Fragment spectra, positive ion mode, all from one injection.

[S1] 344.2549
(70.0654 7) C4H8N+,
(72.0811 43) C4H10N+,
(86.0966 100) C5H12N+,
(87.0999 7),
(89.0598 4),
(157.1339 3),
(185.1648 52) C10H21N2O+,
(186.1680 5),
(199.1805 15) C11H23N2O+,
(213.1599 22) C11H21N2O2+,
(227.1756 7) C12H23N2O2+,
(231.1709 5) C11H23N2O3+,
(245.1864 5) C12H25N2O3+ (C5H9NO lost)
Annotation: [M+H]+ of C17H33N3O4; a weak lead is Val-Leu-Ile, CCC(C)C(NC(=O)C(CC(C)C)NC(=O)C(N)C(C)C)C(=O)O or something close to it. Estimated probability 0.52. RT = 2.4 min.
Chance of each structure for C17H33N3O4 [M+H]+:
  Val-Ile-Ile, CCC(C)C(NC(=O)C(NC(=O)C(N)C(C)C)C(C)CC)C(=O)O 0.06
  Val-Ile-Leu, CCC(C)C(NC(=O)C(N)C(C)C)C(=O)NC(CC(C)C)C(=O)O 0.04
  Val-Leu-Ile, CCC(C)C(NC(=O)C(CC(C)C)NC(=O)C(N)C(C)C)C(=O)O 0.03
  other 0.87

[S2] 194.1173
(58.0656 15) C3H8N+,
(59.0496 2),
(89.0599 1),
(93.0699 2),
(107.0494 2),
(135.0441 53) C8H7O2+ (C3H9N lost),
(136.0475 4),
(141.9702 2),
(149.0962 3) C10H13O+ (CH3NO lost),
(170.9730 2),
(177.0551 2),
(194.1175 100) C11H16NO2+ (precursor)
Annotation: Tentatively (4-carboxyphenyl)methyl-trimethylazanium, C[N+](C)(C)Cc1ccc(C(=O)O)cc1 (C11H16NO2, [M]+). Estimated probability 0.55. RT = 2.4 min.
Chance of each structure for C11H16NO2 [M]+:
  (4-carboxyphenyl)methyl-trimethylazanium, C[N+](C)(C)Cc1ccc(C(=O)O)cc1 0.55
  (3-carboxyphenyl)methyl-trimethylazanium, C[N+](C)(C)Cc1cccc(C(=O)O)c1 0.06
  other 0.39

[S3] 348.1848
(71.0495 24) C4H7O+,
(86.0965 17) C5H12N+,
(95.0856 14) C7H11+,
(107.0856 26) C8H11+,
(109.1013 13) C8H13+,
(121.1015 15) C9H13+,
(125.0963 22) C8H13O+,
(126.0222 19) C2H8NO3S+,
(133.1012 11) C10H13+,
(135.1168 12) C10H15+,
(137.0965 27) C9H13O+,
(149.0600 14) C9H9O2+,
(177.1639 13) C13H21+,
(187.1487 13) C14H19+,
(205.1586 42) C14H21O+,
(223.1694 100) C14H23O2+,
(224.1731 16),
(348.1841 48) C16H30NO5S+ (precursor)
Annotation: C16H30NO5S+; most likely C16H29NO5S as [M+H]+. No structure assigned. Estimated probability 0.76. RT = 2.4 min

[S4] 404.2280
(70.0655 9) C4H8N+,
(81.0700 10) C6H9+,
(86.0965 11) C5H12N+,
(110.0713 7),
(120.0808 8) C8H10N+,
(161.1327 8) C12H17+,
(180.1747 7) C12H22N+,
(188.1281 7) C9H18NO3+,
(206.1540 12) C13H20NO+,
(224.1646 91) C13H22NO2+,
(225.1678 13),
(242.1750 100) C13H24NO3+,
(243.1784 16),
(270.1697 15) C14H24NO4+,
(288.1799 39) C14H26NO5+,
(322.2008 7) C18H28NO4+ (CH6O4 lost),
(386.2167 7) C19H32NO7+ (H2O lost),
(404.2279 28) C19H34NO8+ (precursor)
Annotation: C19H34NO8+; most likely C19H33NO8 as [M+H]+. No structure assigned. Estimated probability 0.84. RT = 2.5 min

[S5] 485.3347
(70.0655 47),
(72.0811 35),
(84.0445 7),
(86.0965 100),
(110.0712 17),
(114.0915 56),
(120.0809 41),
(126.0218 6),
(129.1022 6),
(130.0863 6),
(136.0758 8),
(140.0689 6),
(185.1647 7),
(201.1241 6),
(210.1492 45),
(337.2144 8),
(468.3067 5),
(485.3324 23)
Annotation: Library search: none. Ranked ion formulas (unconfirmed): C24H45N4O6+, score 0.21. By mass alone: 120.0809 C8H10N+, 86.0965 C5H12N+, 84.0445 C4H6NO+, 72.0811 C4H10N+, 70.0655 C4H8N+. Often a marker: 120.0809 (phenylalanine immonium), 86.0965 (leucine or isoleucine immonium), 70.0655 (proline immonium); isomers are possible. RT = 2.5 min

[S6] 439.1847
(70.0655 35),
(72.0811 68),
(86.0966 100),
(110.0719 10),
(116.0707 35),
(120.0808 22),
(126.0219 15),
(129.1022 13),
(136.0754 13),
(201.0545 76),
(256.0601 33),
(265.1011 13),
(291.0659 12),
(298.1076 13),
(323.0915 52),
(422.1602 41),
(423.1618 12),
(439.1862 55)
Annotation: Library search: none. Ranked ion formulas (unconfirmed): C24H27N2O6+, score 0.54; C16H31N4O8S+, score 0.25; C22H28N2NaO6+, score 0.16. If C24H27N2O6+: main product ions: 422.1602 C24H24NO6+, 323.0915 C19H15O5+, 298.1076 C17H16NO4+, 291.0659 C18H11O4+, 265.1011 C21H13+, 256.0601 C14H10NO4+, 201.0545 C12H9O3+, 136.0754 C8H10NO+, 129.1022 C6H13N2O+, 120.0808 C8H10N+, 116.0707 C5H10NO2+, 86.0966 C5H12N+, 72.0811 C4H10N+, 70.0655 C4H8N+. Mass differences fit NH3 to 422.1602. RT = 2.5 min

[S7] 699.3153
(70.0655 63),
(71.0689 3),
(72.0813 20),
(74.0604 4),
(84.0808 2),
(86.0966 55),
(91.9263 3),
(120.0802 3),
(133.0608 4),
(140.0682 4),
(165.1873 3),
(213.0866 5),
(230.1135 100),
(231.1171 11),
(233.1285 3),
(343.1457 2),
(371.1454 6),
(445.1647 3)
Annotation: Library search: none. Formula: undetermined. By mass alone: 86.0966 C5H12N+, 72.0813 C4H10N+, 70.0655 C4H8N+. Often a marker: 86.0966 (leucine or isoleucine immonium), 70.0655 (proline immonium); isomers are possible. RT = 2.5 min

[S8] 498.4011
(70.0655 9),
(72.0811 9),
(84.0811 4),
(86.0965 19),
(100.1120 22),
(110.0713 5),
(120.0807 6),
(136.0755 11),
(182.1538 5) C11H20NO+,
(209.1651 22),
(210.1491 19) C12H20NO2+,
(226.1918 8),
(326.2799 3),
(336.2293 6),
(435.3324 23) C23H47O7+ (C2H9NO lost),
(436.3352 6),
(453.3436 100) C23H49O8+ (C2H7N lost),
(454.3471 28)
Annotation: Ion formula probably C25H56NO8+. The call may need more than this one scan. Estimated probability 0.53. RT = 2.5 min

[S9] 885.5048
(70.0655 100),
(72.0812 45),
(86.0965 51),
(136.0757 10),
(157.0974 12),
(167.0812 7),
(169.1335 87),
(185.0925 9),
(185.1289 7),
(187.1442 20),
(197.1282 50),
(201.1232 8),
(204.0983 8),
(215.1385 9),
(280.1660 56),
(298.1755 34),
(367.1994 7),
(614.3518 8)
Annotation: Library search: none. Formula: undetermined. By mass alone: 86.0965 C5H12N+, 72.0812 C4H10N+, 70.0655 C4H8N+. Often a marker: 86.0965 (leucine or isoleucine immonium), 70.0655 (proline immonium); isomers are possible. RT = 2.5 min

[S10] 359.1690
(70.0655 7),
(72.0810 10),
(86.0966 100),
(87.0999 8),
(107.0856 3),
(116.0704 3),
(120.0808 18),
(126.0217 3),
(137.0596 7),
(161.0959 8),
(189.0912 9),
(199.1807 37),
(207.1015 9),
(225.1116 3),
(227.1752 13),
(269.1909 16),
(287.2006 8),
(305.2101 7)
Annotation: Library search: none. Formula: undetermined. By mass alone: 120.0808 C8H10N+, 86.0966 C5H12N+, 72.0810 C4H10N+, 70.0655 C4H8N+. Often a marker: 120.0808 (phenylalanine immonium), 86.0966 (leucine or isoleucine immonium); isomers are possible. RT = 2.5 min

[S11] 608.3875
(70.0654 15),
(72.0811 8),
(73.0652 2),
(84.0446 6),
(84.0809 2),
(86.0964 20),
(87.0443 11) C4H7O2+,
(89.0598 100) C4H9O2+,
(90.0631 2),
(110.0714 2),
(116.0705 3),
(120.0808 10),
(133.0860 62) C6H13O3+,
(136.0757 7),
(177.1122 18) C8H17O4+
Annotation: Ion formula probably C26H58NO14+. Estimated probability 0.78. RT = 2.6 min

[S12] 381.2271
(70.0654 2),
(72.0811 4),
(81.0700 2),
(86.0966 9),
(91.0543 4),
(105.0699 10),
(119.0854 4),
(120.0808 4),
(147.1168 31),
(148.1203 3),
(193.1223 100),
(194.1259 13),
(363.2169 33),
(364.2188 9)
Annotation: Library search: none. Ranked ion formulas (unconfirmed): C22H29N4O2+, score 0.19. Mass differences fit H2O to 363.2169. By mass alone: 147.1168 C11H15+, 105.0699 C8H9+, 86.0966 C5H12N+. RT = 2.6 min

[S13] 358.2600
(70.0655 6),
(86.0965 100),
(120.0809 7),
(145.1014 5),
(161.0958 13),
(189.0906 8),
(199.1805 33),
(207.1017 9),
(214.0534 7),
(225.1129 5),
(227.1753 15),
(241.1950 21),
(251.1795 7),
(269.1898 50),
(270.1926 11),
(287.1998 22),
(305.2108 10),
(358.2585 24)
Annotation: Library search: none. Formula: undetermined. By mass alone: 145.1014 C11H13+, 120.0809 C8H10N+, 86.0965 C5H12N+, 70.0655 C4H8N+. Often a marker: 86.0965 (leucine or isoleucine immonium); isomers are possible. RT = 2.6 min

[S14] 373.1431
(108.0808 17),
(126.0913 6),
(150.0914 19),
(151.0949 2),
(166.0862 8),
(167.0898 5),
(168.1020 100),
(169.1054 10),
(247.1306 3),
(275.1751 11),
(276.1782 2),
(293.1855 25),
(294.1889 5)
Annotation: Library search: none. Ranked ion formulas (unconfirmed): C16H25N2O6S+, score 0.19. Mass differences fit SO3 to 293.1855. By mass alone: 108.0808 C7H10N+. RT = 2.6 min

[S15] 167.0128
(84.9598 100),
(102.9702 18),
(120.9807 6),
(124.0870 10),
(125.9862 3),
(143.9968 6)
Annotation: Reads as inorganic or metal-containing ion. Estimated probability 0.80. RT = 2.7 min

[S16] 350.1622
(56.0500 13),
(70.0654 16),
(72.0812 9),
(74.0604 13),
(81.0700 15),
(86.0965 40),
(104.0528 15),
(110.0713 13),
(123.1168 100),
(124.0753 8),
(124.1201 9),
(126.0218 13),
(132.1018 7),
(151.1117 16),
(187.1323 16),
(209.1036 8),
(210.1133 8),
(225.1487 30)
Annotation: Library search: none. Ranked ion formulas (unconfirmed): C15H28NO6S+, score 0.50; C17H25N3O3P+, score 0.39; C18H25ClN3O2+, score 0.09. By mass alone: 123.1168 C9H15+, 86.0965 C5H12N+, 81.0700 C6H9+, 74.0604 C3H8NO+, 72.0812 C4H10N+, 70.0654 C4H8N+, 56.0500 C3H6N+. Often a marker: 86.0965 (leucine or isoleucine immonium), 70.0654 (proline immonium); isomers are possible. RT = 2.7 min

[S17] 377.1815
(70.0654 36) C4H8N+,
(72.0810 90) C4H10N+,
(86.0965 100) C5H12N+,
(99.0441 32) C5H7O2+,
(110.0714 22) C5H8N3+,
(113.0598 25) C6H9O2+,
(120.0809 29) C8H10N+,
(123.0805 22) C8H11O+,
(127.0755 33) C7H11O2+,
(151.0754 98) C9H11O2+,
(169.0861 34) C9H13O3+,
(179.0701 58) C10H11O3+,
(185.1650 22) C10H21N2O+,
(197.0808 33),
(215.0918 52),
(281.1472 41),
(323.1491 89) C18H19N4O2+ (3 H2O lost),
(324.1537 21)
Annotation: Ion formula probably C18H25N4O5+. The call may need more than this one scan. Estimated probability 0.55. RT = 2.7 min.
Chance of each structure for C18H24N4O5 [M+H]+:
  Asn-Pro-Phe, NC(=O)CC(N)C(=O)N1CCCC1C(=O)NC(Cc1ccccc1)C(=O)O 0.35
  other 0.65

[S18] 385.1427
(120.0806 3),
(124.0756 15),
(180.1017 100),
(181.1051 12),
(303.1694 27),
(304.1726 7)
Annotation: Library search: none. Ranked ion formulas (unconfirmed): C17H25N2O6S+, score 0.25. RT = 2.7 min

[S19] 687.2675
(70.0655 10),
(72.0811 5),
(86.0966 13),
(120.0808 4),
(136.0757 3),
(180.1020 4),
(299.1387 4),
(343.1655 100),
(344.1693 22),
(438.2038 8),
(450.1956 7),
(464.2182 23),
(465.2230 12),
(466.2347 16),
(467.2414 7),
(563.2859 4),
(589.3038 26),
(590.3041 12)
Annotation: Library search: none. Formula: undetermined. By mass alone: 86.0966 C5H12N+, 70.0655 C4H8N+. RT = 2.7 min

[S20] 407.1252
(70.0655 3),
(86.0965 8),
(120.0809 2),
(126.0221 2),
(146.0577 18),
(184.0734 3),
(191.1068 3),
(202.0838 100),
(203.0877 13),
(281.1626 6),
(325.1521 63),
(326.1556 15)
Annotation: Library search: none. Ranked ion formulas (unconfirmed): C19H23N2O6S+, score 0.12. By mass alone: 86.0965 C5H12N+. RT = 2.7 min

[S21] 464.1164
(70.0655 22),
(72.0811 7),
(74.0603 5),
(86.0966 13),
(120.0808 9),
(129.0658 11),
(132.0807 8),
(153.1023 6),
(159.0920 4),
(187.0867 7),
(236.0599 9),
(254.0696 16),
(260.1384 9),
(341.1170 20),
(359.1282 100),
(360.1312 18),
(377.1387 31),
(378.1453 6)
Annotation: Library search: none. Formula: undetermined. By mass alone: 132.0807 C9H10N+, 120.0808 C8H10N+, 86.0966 C5H12N+, 72.0811 C4H10N+, 70.0655 C4H8N+. Often a marker: 70.0655 (proline immonium); isomers are possible. RT = 2.8 min

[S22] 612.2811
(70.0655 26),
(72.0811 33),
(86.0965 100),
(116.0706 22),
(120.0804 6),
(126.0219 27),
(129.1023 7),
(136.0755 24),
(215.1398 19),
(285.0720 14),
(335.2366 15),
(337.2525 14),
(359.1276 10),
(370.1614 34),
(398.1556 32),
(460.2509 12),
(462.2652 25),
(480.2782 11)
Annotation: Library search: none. Formula: undetermined. By mass alone: 120.0804 C8H10N+, 116.0706 C5H10NO2+, 86.0965 C5H12N+, 72.0811 C4H10N+, 70.0655 C4H8N+. Often a marker: 86.0965 (leucine or isoleucine immonium), 70.0655 (proline immonium); isomers are possible. RT = 2.8 min

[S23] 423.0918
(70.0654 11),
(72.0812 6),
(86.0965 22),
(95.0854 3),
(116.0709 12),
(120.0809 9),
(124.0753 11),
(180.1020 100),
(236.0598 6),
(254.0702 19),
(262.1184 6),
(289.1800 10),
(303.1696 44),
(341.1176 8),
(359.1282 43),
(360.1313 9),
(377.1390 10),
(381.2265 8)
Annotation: Reads as metal adduct ion. Estimated probability 0.50. RT = 2.8 min

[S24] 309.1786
(55.0548 13) C4H7+,
(81.0701 2),
(83.0857 32) C6H11+,
(86.0966 2),
(95.0857 2),
(126.0914 100) C7H12NO+,
(127.0949 4),
(138.0915 4) C8H12NO+,
(166.0863 46) C9H12NO2+,
(167.0895 6),
(184.0969 9) C9H14NO3+,
(245.0704 5),
(291.1698 42) C14H24N2NaO3+ (H2O lost),
(292.1730 9)
Annotation: Ion formula probably C14H26N2NaO4+. The call may need more than this one scan. Estimated probability 0.60. RT = 2.8 min

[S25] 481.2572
(60.0813 25) C3H10N+,
(70.0656 24) C4H8N+,
(72.0812 24) C4H10N+,
(85.0286 74) C4H5O2+,
(86.0967 53) C5H12N+,
(107.0856 21) C8H11+,
(110.0713 20),
(120.0810 25) C8H10N+,
(126.0221 100) C2H8NO3S+,
(144.1024 16) C7H14NO2+,
(149.1327 25) C11H17+,
(167.1435 18) C11H19O+,
(231.1591 35) C12H23O4+,
(337.2520 21) C16H37N2O3S+,
(356.2424 39) C19H34NO5+,
(359.1032 38),
(462.2666 29),
(481.2570 76) C21H41N2O8S+ (precursor)
Annotation: C21H41N2O8S+; most likely C21H40N2O8S as [M+H]+. No structure assigned. Estimated probability 0.88. RT = 2.8 min.
Chance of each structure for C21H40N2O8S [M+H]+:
  C[N+](C)(C)CC(CC(=O)[O-])OC(=O)CCCCCCCCCCC(=O)NCCS(=O)(=O)O (in silico) 0.21
  other 0.79

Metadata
Species: Mus musculus
MS platform: Q Exactive
Study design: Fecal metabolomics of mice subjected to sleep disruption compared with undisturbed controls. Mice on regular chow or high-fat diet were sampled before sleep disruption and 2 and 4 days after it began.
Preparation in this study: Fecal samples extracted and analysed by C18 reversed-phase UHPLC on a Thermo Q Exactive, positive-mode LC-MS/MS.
Latitude and longitude as deposited: 42.06 N, 87.67 W
Strain: C57BL/6N
Treatment: sleep disruption
Time: before sleep disruption
Medium: high-fat diet
Material: feces
Method: C18 RP UHPLC, Q Exactive, positive mode
Study: ONR MouseStudy
Tags: Sleep Disruption
